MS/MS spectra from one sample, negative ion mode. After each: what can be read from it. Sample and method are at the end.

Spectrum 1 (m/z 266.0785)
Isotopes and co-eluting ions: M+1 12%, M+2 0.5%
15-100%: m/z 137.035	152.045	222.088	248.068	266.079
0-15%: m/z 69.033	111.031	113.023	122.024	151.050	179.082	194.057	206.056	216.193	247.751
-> Losses from the precursor: H2O to 248.068, CO2 to 222.088. No confident formula. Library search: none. Eluted at 365 s.

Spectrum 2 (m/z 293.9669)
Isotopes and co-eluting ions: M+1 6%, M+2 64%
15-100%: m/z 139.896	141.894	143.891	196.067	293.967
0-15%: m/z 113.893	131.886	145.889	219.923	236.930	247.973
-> Reads as inorganic or metal-containing ion. Estimated probability 0.80. Eluted at 346 s.

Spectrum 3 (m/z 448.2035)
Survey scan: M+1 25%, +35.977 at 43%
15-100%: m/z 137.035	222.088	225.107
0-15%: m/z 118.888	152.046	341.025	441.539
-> No confident formula. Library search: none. Eluted at 491 s.

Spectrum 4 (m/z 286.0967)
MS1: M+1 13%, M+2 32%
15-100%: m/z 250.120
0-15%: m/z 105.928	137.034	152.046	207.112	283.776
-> C12H17ClN3O3-; most likely C12H17N3O3 as [M+Cl]-. No structure assigned. Another ion of the same compound would help confirm this. Estimated probability 0.82. Eluted at 644 s.
Peak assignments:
  152.046 C6H6N3O2-
  250.120 C12H16N3O3- loss of HCl

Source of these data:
Sample origin: Homo sapiens
MS platform: Thermo Q Exactive HF hybrid Orbitrap
This injection: time: mid-childhood; material: stool; method: reversed phase C18, negative mode, targeted PRM, derivatized SCFA; clinical group: peanut allergy; chromatography: Reversed phase; Acquity BEH C18 (150 x 2mm, 1.7um); treatment: peanut allergy_mid-childhood
Title: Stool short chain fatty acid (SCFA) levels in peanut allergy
